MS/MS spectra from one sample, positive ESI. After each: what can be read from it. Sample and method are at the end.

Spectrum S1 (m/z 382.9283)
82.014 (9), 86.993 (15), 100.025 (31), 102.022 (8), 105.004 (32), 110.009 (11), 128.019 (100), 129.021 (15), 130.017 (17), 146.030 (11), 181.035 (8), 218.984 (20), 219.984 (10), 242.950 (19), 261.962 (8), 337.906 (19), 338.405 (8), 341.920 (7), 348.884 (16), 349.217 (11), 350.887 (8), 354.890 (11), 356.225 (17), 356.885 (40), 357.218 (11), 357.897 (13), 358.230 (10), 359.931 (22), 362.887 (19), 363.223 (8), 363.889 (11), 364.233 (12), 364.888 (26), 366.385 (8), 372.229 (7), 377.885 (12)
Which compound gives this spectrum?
Reads as inorganic or metal-containing ion. This scan alone may not settle the call. Estimated probability 0.77. RT = 33 s

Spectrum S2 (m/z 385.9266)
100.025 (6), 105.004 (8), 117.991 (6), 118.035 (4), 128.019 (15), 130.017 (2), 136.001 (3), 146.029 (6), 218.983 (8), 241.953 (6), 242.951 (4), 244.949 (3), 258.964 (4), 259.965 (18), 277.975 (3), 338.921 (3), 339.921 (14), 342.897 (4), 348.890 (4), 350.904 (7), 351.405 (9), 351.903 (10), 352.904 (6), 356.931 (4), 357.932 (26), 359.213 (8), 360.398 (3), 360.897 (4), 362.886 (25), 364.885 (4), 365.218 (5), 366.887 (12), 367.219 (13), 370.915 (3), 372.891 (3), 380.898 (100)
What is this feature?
Reads as inorganic or metal-containing ion. Estimated probability 0.65. RT = 34 s

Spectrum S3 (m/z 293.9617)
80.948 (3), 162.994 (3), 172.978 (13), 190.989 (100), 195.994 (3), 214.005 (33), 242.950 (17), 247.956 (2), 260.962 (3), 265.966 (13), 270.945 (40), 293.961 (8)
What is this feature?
Reads as inorganic or metal-containing ion. Estimated probability 0.80. RT = 34 s

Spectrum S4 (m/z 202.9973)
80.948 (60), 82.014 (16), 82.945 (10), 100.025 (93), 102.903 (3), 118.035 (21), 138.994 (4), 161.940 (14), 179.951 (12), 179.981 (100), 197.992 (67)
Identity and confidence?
Probably not a sample metabolite as such: magnesium adduct ion, MgC4H7N2O4S+. Estimated probability 0.50. RT = 34 s

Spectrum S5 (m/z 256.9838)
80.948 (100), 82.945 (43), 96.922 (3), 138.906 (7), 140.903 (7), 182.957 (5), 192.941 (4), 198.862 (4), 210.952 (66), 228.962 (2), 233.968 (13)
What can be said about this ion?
Reads as inorganic or metal-containing ion. Estimated probability 0.80. RT = 36 s

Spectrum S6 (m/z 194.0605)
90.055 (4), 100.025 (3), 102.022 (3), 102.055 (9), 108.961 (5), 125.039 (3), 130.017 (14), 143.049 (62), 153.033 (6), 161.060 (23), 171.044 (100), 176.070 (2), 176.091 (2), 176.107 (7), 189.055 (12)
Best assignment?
Probably not a sample metabolite as such: calcium adduct ion, CaC7H12N3O+. Estimated probability 0.75. RT = 39 s

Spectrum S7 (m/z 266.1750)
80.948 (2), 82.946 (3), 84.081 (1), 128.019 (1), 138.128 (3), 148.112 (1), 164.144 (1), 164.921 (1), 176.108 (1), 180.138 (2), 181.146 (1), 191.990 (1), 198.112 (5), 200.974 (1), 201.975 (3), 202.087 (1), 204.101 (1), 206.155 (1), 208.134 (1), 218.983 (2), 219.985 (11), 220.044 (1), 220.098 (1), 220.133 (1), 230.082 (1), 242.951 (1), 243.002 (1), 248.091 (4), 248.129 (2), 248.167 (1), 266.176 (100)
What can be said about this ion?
The ion is C15H24NO3+. This scan alone may not settle the call. RT = 40 s

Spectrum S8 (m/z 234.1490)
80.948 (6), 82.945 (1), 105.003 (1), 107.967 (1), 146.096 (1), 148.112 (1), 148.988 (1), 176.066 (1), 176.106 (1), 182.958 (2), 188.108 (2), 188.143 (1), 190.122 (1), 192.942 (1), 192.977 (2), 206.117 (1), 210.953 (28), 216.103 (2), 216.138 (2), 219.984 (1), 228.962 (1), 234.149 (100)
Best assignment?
Tentative composition C14H20NO2+. The call may need more than this one scan. RT = 40 s

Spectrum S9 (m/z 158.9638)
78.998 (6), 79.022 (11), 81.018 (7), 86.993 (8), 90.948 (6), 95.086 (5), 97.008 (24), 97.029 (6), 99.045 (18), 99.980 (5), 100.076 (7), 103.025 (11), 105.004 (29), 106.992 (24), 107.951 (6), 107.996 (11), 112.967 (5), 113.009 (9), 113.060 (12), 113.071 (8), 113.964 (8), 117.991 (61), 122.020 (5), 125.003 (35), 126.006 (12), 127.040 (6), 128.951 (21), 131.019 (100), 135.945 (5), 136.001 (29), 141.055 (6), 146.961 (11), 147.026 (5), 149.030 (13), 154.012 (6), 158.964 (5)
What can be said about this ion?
Reads as inorganic or metal-containing ion. This scan alone may not settle the call. Estimated probability 0.78. RT = 49 s

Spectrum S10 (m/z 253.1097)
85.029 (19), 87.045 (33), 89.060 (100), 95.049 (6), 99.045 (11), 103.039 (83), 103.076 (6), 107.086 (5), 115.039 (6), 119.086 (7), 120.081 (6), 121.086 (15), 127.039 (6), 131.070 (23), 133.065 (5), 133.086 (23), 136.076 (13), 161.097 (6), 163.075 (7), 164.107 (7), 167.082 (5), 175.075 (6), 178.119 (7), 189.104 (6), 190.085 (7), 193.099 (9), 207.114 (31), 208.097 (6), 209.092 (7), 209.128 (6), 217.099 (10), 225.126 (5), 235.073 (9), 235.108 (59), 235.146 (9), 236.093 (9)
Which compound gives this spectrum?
Low-mass fragments fit 164.107 C10H14NO+, 136.076 C8H10NO+, 133.086 C6H13O3+, 131.070 C6H11O3+, 121.086 C5H13O3+, 120.081 C8H10N+, 119.086 C9H11+, 107.086 C8H11+, 103.039 C4H7O3+, 95.049 C6H7O+, 89.060 C4H9O2+. Formula: undetermined. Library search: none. RT = 56 s

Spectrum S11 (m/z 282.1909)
86.097 (88) C5H12N+, 132.102 (100) C6H14NO2+, 264.083 (3), 264.123 (2)
What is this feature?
C12H28NO6+; most likely C12H27NO6 as [M+H]+. No structure assigned. Estimated probability 0.84. RT = 57 s.
Candidates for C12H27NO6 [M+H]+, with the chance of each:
OCCOCCOCCOCCN(CCO)CCO 0.19
OCCOCCNCCOCCOCCOCCO 0.07
not listed 0.74

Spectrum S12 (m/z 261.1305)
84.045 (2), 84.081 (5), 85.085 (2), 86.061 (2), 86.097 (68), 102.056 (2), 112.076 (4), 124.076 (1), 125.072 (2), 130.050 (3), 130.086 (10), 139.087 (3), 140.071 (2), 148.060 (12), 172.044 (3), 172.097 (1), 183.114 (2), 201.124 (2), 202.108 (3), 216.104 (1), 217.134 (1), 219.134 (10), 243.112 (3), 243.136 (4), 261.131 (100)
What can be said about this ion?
Low-mass fragments fit 130.086 C6H12NO2+, 112.076 C6H10NO+. Formula: undetermined. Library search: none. RT = 57 s

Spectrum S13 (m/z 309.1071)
86.097 (4) C5H12N+, 95.050 (4) C6H7O+, 99.045 (4) C5H7O2+, 110.061 (5) C6H8NO+, 111.045 (6) C6H7O2+, 123.080 (4) C8H11O+, 124.076 (5) C7H10NO+, 124.112 (4) C8H14N+, 132.102 (4), 136.076 (4) C8H10NO+, 152.071 (4) C8H10NO2+, 175.112 (4) C12H15O+, 176.107 (4) C11H14NO+, 180.101 (5) C10H14NO2+, 185.096 (4) C13H13O+, 191.082 (4) C10H11N2O2+, 199.076 (5) C13H11O2+, 245.095 (5), 246.075 (4), 247.108 (7) C13H15N2O3+ (loss of CH2O3), 247.144 (6), 249.125 (4), 250.092 (4), 255.074 (4), 263.103 (11) C13H15N2O4+ (loss of CH2O2), 263.138 (5), 265.118 (7) C13H17N2O4+ (loss of CO2), 273.087 (16) C14H13N2O4+ (loss of 2 H2O), 273.120 (6), 274.071 (5) C14H12NO5+ (loss of H2O + NH3), 280.897 (7), 291.098 (54) C14H15N2O5+ (loss of H2O), 291.134 (32), 292.082 (9) C14H14NO6+ (loss of NH3), 292.119 (8), 309.109 (100) C14H17N2O6+ (precursor)
What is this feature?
C14H17N2O6+; most likely C14H16N2O6 as [M+H]+. No structure assigned. Estimated probability 0.78. RT = 57 s

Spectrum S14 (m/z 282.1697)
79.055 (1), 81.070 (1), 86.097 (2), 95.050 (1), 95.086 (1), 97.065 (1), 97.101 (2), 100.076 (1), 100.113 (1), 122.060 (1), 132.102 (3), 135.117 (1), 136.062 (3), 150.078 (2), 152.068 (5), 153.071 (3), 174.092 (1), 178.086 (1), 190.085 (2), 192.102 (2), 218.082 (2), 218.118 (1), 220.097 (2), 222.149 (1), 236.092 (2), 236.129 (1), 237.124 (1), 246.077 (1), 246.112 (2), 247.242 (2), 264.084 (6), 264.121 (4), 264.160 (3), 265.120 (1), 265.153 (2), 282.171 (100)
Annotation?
Tentative composition C15H24NO4+. RT = 62 s

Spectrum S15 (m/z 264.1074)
98.060 (2), 100.112 (4) C6H14N+, 103.039 (2), 134.081 (4), 137.060 (3), 144.066 (100) C6H10NO3+, 183.065 (3), 190.071 (13) C7H12NO5+ (loss of C3H6O2), 202.123 (2), 204.102 (2), 218.082 (2), 218.118 (4), 229.071 (3), 246.113 (9), 246.150 (2), 247.110 (2)
Which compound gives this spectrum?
C10H18NO7+; most likely C10H17NO7 as [M+H]+. No structure assigned. Estimated probability 0.75. RT = 76 s.
Candidates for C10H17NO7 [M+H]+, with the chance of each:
CC(O)C(NC(CCCC(=O)O)C(=O)O)C(=O)O 0.10
2-acetamido-5-(2,3-dihydroxypropoxy)-5-oxopentanoic acid, CC(=O)NC(CCC(=O)OCC(O)CO)C(=O)O 0.08
not listed 0.82

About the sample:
Source given for the study: environmental samples
Acquired on: Q Exactive
Extract: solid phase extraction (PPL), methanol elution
Material: seawater dissolved organic matter
Setting: reef
Depth (m): 10
Method: C18 reverse phase, Q Exactive
Data set: DOM samples from Aruba 2019
